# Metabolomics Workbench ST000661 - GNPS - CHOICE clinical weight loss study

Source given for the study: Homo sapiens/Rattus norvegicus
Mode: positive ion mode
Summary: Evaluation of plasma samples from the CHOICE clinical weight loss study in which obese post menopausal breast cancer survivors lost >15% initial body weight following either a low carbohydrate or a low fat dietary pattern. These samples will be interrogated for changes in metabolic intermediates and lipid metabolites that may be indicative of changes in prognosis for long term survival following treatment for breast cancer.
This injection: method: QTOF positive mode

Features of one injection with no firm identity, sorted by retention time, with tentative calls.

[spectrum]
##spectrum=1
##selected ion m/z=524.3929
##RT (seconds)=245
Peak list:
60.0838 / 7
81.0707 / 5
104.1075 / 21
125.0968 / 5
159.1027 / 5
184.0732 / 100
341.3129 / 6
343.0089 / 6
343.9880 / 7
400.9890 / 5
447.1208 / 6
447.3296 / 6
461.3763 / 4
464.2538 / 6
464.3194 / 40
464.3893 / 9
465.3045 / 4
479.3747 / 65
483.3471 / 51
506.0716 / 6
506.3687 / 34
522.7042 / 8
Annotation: Low-mass fragments fit 159.1027 C8H15O3+, 104.1075 C5H14NO+. No confident formula. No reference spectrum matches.

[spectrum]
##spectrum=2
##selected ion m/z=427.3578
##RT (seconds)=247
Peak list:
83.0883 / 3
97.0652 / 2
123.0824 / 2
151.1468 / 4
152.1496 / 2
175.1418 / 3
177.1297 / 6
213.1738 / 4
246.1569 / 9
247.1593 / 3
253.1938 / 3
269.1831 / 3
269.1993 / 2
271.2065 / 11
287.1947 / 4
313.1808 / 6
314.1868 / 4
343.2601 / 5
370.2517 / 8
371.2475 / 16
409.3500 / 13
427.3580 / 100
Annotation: Tentative composition C29H47O2+.

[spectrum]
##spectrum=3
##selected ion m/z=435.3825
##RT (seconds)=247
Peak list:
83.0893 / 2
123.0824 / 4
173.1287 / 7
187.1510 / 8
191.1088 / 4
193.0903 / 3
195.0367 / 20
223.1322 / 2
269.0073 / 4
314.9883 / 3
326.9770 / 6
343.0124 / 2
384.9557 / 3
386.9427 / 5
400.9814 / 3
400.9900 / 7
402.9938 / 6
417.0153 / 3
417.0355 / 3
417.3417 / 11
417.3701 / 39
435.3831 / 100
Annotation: Tentative composition C28H51O3+. A better scan would help confirm this.

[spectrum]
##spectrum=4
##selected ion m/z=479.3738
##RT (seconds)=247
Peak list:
89.0641 / 5
151.0736 / 4
153.0547 / 7 C8H9O3+
163.0726 / 4
165.0909 / 5 C10H13O2+
179.1045 / 5
265.1790 / 6 C16H25O3+
279.1948 / 4 C17H27O3+
293.2007 / 3
293.2223 / 3
307.2288 / 5 C19H31O3+ (C10H20O2 lost)
321.2415 / 5 C20H33O3+ (C9H18O2 lost)
335.2476 / 4
373.3472 / 4 C26H45O+ (C3H6O4 lost)
391.3225 / 4 C25H43O3+ (C4H8O2 lost)
402.3421 / 7
419.3538 / 36 C27H47O3+ (C2H4O2 lost)
461.3594 / 3
461.3759 / 14
462.3671 / 18
462.9510 / 4
479.3739 / 100 C29H51O5+ (precursor)
Annotation: C29H51O5+; most likely C29H50O5 as [M+H]+. No structure assigned. A better scan would help confirm this.

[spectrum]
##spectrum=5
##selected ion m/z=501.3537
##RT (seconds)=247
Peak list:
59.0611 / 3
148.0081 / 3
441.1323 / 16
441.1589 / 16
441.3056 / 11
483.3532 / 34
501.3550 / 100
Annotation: Tentative composition C29H50NaO5+. This ion alone may not settle the call.

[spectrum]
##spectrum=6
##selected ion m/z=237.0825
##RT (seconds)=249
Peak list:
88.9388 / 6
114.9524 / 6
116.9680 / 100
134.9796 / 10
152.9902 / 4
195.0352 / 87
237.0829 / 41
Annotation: Likely calcium adduct ion: CaC8H21O3S+.

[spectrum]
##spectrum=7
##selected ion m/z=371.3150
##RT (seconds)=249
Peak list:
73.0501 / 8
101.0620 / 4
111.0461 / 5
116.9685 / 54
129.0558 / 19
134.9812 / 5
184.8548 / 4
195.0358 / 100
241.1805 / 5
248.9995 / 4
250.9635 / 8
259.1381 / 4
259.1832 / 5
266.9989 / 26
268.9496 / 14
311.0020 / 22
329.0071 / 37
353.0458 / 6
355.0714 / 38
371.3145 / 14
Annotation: Tentative composition C22H43O4+. A better scan would help confirm this. Much of the strong signal is not assigned to this ion.

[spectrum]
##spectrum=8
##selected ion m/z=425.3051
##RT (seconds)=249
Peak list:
57.0736 / 2
123.1157 / 2
151.1472 / 7
189.0919 / 2 C12H13O2+
229.1247 / 2
245.1522 / 15
257.1174 / 2 C16H17O3+ (C12H24 lost)
259.1718 / 2
271.1662 / 3
285.1869 / 5 C19H25O2+ (C9H16O lost)
299.1591 / 2
311.1651 / 4 C20H23O3+ (C8H18 lost)
312.1653 / 2
313.1810 / 10 C20H25O3+ (C8H16 lost)
323.2366 / 2
339.2675 / 2 C24H35O+ (C4H6O2 lost)
341.2508 / 6
368.2361 / 4
369.2430 / 43 C24H33O3+ (C4H8 lost)
397.3096 / 3 C27H41O2+ (CO lost)
407.3585 / 2
425.3057 / 100 C28H41O3+ (precursor)
Annotation: Tentative composition C28H41O3+.

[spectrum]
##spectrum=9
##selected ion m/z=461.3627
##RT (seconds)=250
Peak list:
153.0535 / 3
155.0696 / 6 C8H11O3+
165.0908 / 3
195.0367 / 4
373.3064 / 4
401.3373 / 13
419.3525 / 100 C27H47O3+ (C2H2O lost)
425.3450 / 3
426.3691 / 4
426.4022 / 3
431.3699 / 7
443.3518 / 13 C29H47O3+ (H2O lost)
443.3801 / 5
445.0711 / 5
461.3602 / 49 C29H49O4+ (precursor)
Annotation: The ion is C29H49O4+. A better scan would help confirm this.

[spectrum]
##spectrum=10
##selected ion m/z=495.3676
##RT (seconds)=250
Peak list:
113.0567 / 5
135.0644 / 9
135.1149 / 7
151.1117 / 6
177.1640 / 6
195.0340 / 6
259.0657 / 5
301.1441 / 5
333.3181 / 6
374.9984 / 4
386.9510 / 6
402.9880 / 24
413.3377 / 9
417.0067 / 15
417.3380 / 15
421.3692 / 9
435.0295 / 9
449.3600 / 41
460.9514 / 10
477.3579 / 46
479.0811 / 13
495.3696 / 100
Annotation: Tentative composition C29H51O6+.

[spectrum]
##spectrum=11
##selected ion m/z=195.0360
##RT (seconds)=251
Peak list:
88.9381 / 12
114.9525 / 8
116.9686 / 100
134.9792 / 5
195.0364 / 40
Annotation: Likely inorganic or metal-containing ion.

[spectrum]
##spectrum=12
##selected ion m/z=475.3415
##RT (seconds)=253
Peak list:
181.0500 / 4 C9H9O4+
193.0860 / 3 C11H13O3+
195.0339 / 3
243.1467 / 1
256.9595 / 7
392.2502 / 5
397.3111 / 5 C27H41O2+ (H7NaO3 lost)
400.9903 / 1
415.0388 / 15
415.3188 / 10 C25H44NaO3+ (C2H4O2 lost)
433.3283 / 11 C25H46NaO4+ (C2H2O lost)
457.3292 / 9 C27H46NaO4+ (H2O lost)
475.3406 / 100 C27H48NaO5+ (precursor)
Annotation: The ion is C27H48NaO5+. Likely class: Glycerolipids. This ion alone may not settle the call.

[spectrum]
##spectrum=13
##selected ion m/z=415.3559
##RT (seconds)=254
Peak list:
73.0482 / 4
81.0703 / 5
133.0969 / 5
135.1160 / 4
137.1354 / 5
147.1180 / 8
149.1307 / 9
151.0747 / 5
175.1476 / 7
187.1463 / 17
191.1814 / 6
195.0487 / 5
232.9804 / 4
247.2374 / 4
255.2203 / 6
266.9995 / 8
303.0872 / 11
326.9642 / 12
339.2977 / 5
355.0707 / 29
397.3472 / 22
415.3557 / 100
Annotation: Tentative composition C28H47O2+. A better scan would help confirm this.

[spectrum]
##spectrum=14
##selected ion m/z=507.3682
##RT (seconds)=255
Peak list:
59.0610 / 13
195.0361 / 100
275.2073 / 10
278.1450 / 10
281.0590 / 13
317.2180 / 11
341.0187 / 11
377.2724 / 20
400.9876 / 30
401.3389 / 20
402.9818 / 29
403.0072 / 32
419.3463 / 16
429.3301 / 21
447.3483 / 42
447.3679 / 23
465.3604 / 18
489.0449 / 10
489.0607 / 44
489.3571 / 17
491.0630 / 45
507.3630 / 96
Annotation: Mass differences fit H2O to 489.3571, C2H4O2 to 447.3483. Low-mass fragments fit 59.0610 C2H7N2+. No confident formula. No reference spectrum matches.

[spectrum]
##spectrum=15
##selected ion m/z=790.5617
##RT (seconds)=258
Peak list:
184.0737 / 27 C5H15NO4P+
431.0873 / 2
605.5522 / 1 C39H73O4+ (C3H8NO6P lost)
737.2607 / 2
754.5383 / 3 C42H77NO8P+ (2 H2O lost)
756.5570 / 21
772.5497 / 31 C42H79NO9P+ (H2O lost)
790.5603 / 100 C42H81NO10P+ (precursor)
Annotation: Tentative composition C42H81NO10P+.
